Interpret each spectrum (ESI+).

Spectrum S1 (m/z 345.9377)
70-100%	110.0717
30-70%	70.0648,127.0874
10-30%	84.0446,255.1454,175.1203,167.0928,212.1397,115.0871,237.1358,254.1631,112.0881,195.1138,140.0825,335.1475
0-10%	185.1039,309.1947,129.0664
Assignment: Fragments with one fitting formula: 129.0664 C5H9N2O2+, 127.0874 C6H11N2O+, 115.0871 C5H11N2O+, 84.0446 C4H6NO+, 70.0648 C4H8N+. Possible markers: 84.0446 (glutamate or glutamine fragment), 70.0648 (proline immonium). RT 2.2 min.

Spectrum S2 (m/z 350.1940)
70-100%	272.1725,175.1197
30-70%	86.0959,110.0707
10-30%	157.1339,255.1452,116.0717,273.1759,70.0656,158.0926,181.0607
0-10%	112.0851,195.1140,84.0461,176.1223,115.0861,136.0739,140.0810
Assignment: Fragments with one fitting formula: 158.0926 C6H12N3O2+, 116.0717 C5H10NO2+, 115.0861 C5H11N2O+, 110.0707 C5H8N3+, 86.0959 C5H12N+, 70.0656 C4H8N+. Possible markers: 110.0707 (histidine immonium), 86.0959 (leucine or isoleucine immonium). RT 1.8 min.

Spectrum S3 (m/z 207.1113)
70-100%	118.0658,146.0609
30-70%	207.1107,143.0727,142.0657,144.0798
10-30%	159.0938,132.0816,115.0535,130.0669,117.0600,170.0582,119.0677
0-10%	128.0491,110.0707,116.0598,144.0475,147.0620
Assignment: Composition C9H16N2NaO2+; not identified further. This ion alone may not settle the call. Some main peaks are unassigned, so the spectrum may be mixed. RT 1.2 min.

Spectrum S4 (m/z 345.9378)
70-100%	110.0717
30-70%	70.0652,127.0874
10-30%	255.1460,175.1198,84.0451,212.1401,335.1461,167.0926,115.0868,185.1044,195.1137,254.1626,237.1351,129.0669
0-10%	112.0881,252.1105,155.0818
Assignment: Fragments with one fitting formula: 127.0874 C6H11N2O+, 115.0868 C5H11N2O+, 84.0451 C4H6NO+, 70.0652 C4H8N+. Possible markers: 84.0451 (glutamate or glutamine fragment), 70.0652 (proline immonium). RT 2.2 min.

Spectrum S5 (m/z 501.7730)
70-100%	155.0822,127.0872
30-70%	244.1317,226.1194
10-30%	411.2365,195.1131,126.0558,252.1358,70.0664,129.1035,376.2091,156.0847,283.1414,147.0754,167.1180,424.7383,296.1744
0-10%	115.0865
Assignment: Fragments with one fitting formula: 155.0822 C7H11N2O2+, 129.1035 C6H13N2O+, 127.0872 C6H11N2O+, 126.0558 C6H8NO2+, 115.0865 C5H11N2O+. RT 1.3 min.

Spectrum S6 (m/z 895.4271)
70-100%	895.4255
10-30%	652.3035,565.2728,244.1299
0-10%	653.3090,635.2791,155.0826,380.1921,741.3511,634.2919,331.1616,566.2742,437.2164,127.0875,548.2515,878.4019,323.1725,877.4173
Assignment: Precursor loses NH3 to 878.4019, H2O to 877.4173. Fragments with one fitting formula: 127.0875 C6H11N2O+. RT 1.2 min.

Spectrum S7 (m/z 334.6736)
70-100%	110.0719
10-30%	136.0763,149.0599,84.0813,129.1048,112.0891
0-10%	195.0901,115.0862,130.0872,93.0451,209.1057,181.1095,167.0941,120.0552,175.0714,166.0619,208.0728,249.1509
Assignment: Fragments with one fitting formula: 130.0872 C6H12NO2+, 120.0552 C6H6N3+, 115.0862 C5H11N2O+, 93.0451 C5H5N2+, 84.0813 C5H10N+. Possible markers: 84.0813 (lysine or pipecolate immonium). RT 2.1 min.

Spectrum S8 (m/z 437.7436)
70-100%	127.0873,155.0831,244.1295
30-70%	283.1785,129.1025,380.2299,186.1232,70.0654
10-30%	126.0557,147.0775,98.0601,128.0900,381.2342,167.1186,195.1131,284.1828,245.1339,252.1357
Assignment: Fragments with one fitting formula: 167.1186 C9H15N2O+, 127.0873 C6H11N2O+, 126.0557 C6H8NO2+, 70.0654 C4H8N+. Possible markers: 70.0654 (proline immonium). RT 1.5 min.

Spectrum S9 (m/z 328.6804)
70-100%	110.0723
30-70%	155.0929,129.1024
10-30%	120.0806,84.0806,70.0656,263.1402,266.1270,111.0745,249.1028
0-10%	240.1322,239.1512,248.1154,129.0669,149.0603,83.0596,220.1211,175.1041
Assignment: Fragments with one fitting formula: 120.0806 C8H10N+, 84.0806 C5H10N+, 70.0656 C4H8N+. Possible markers: 120.0806 (phenylalanine immonium), 84.0806 (lysine or pipecolate immonium), 70.0656 (proline immonium). RT 1.6 min.

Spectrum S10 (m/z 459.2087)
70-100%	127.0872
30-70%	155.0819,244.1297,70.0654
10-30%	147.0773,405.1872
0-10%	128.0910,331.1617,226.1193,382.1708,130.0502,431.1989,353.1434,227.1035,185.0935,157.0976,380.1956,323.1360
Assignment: Fragments with one fitting formula: 130.0502 C5H8NO3+, 127.0872 C6H11N2O+, 70.0654 C4H8N+. Possible markers: 70.0654 (proline immonium). RT 1.0 min.

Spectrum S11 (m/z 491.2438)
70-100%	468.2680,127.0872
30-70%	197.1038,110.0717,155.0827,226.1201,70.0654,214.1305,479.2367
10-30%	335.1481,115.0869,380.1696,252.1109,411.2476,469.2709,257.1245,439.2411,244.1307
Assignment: Fragments with one fitting formula: 127.0872 C6H11N2O+, 115.0869 C5H11N2O+, 70.0654 C4H8N+. Possible markers: 70.0654 (proline immonium). RT 1.1 min.

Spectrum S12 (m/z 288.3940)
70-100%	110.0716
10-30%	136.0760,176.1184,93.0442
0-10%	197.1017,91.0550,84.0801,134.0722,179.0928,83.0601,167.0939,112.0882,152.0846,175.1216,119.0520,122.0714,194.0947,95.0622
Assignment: Unknown. RT 2.2 min.

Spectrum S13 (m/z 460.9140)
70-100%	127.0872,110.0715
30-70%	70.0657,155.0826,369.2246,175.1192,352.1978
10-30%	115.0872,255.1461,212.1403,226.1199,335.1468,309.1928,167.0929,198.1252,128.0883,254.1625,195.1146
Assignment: Fragments with one fitting formula: 127.0872 C6H11N2O+, 115.0872 C5H11N2O+, 110.0715 C5H8N3+, 70.0657 C4H8N+. Possible markers: 110.0715 (histidine immonium), 70.0657 (proline immonium). RT 2.3 min.

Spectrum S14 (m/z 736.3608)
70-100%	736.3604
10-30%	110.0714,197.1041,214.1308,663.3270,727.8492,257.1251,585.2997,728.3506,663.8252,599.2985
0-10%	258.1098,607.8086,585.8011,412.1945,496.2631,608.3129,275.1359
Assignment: Fragments with one fitting formula: 110.0714 C5H8N3+. Possible markers: 110.0714 (histidine immonium). RT 1.1 min.

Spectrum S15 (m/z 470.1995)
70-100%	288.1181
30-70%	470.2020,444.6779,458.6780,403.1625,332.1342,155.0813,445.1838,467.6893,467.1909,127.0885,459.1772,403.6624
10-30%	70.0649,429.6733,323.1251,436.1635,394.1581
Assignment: Fragments with one fitting formula: 70.0649 C4H8N+. Possible markers: 70.0649 (proline immonium). RT 1.2 min.

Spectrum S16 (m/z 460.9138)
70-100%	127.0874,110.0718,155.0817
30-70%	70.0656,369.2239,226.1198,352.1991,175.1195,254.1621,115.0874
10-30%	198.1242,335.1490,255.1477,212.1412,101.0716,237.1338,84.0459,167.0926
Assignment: Fragments with one fitting formula: 127.0874 C6H11N2O+, 115.0874 C5H11N2O+, 101.0716 C4H9N2O+, 70.0656 C4H8N+. Possible markers: 70.0656 (proline immonium). RT 2.2 min.

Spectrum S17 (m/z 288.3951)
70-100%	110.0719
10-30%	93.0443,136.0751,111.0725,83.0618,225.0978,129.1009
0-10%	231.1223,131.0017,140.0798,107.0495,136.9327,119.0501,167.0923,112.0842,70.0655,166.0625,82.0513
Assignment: Fragments with one fitting formula: 70.0655 C4H8N+. RT 2.2 min.

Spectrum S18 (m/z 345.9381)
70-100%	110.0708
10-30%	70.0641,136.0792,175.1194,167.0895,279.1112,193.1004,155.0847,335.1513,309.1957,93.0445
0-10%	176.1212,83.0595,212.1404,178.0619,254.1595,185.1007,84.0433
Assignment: Fragments with one fitting formula: 110.0708 C5H8N3+, 93.0445 C5H5N2+. Possible markers: 110.0708 (histidine immonium). RT 2.1 min.

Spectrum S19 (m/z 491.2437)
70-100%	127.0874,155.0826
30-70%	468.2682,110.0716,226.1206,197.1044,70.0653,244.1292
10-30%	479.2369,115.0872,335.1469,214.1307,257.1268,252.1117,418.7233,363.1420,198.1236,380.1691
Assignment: Fragments with one fitting formula: 127.0874 C6H11N2O+, 115.0872 C5H11N2O+, 70.0653 C4H8N+. Possible markers: 70.0653 (proline immonium). RT 1.1 min.

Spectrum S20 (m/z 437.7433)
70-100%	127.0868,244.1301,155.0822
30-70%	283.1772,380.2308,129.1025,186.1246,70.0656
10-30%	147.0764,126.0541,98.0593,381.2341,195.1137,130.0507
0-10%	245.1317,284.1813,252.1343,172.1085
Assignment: Fragments with one fitting formula: 147.0764 C5H11N2O3+, 130.0507 C5H8NO3+, 70.0656 C4H8N+. Possible markers: 70.0656 (proline immonium). RT 1.5 min.

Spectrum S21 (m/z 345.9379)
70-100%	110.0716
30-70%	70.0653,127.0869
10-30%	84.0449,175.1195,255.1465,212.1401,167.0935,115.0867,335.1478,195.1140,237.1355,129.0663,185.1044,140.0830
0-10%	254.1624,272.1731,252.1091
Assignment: Fragments with one fitting formula: 129.0663 C5H9N2O2+, 115.0867 C5H11N2O+, 84.0449 C4H6NO+, 70.0653 C4H8N+. Possible markers: 84.0449 (glutamate or glutamine fragment), 70.0653 (proline immonium). RT 2.3 min.

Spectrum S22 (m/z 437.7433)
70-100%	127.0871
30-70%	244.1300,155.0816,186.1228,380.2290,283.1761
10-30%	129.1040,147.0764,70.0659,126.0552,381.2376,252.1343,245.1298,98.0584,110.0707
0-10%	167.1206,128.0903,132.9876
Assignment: Fragments with one fitting formula: 147.0764 C5H11N2O3+, 127.0871 C6H11N2O+, 110.0707 C5H8N3+, 70.0659 C4H8N+. Possible markers: 70.0659 (proline immonium). RT 1.5 min.

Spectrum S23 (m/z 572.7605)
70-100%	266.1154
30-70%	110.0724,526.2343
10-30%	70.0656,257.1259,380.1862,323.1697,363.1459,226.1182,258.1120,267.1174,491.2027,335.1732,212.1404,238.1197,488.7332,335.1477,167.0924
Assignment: Fragments with one fitting formula: 70.0656 C4H8N+. Possible markers: 70.0656 (proline immonium). RT 2.2 min.

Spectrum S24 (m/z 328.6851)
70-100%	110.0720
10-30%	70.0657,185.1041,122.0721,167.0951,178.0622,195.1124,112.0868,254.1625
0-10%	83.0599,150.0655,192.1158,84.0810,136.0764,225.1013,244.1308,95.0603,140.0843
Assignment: Fragments with one fitting formula: 112.0868 C5H10N3+, 95.0603 C5H7N2+, 84.0810 C5H10N+, 83.0599 C4H7N2+, 70.0657 C4H8N+. Possible markers: 70.0657 (proline immonium). RT 2.3 min.

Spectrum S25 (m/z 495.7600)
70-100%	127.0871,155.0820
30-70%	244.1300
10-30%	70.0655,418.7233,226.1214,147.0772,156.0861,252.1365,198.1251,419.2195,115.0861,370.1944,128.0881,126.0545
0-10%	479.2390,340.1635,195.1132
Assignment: Fragments with one fitting formula: 127.0871 C6H11N2O+, 115.0861 C5H11N2O+, 70.0655 C4H8N+. Possible markers: 70.0655 (proline immonium). RT 1.5 min.

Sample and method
Organism: Homo sapiens
Mass spectrometer: maXis
Treatment: before tooth brushing
Extract: methanol
Time: time point 1
Method: Vials
Material: saliva
Title: SEED - Saliva Metabolomics
Tags: SEED, Saliva
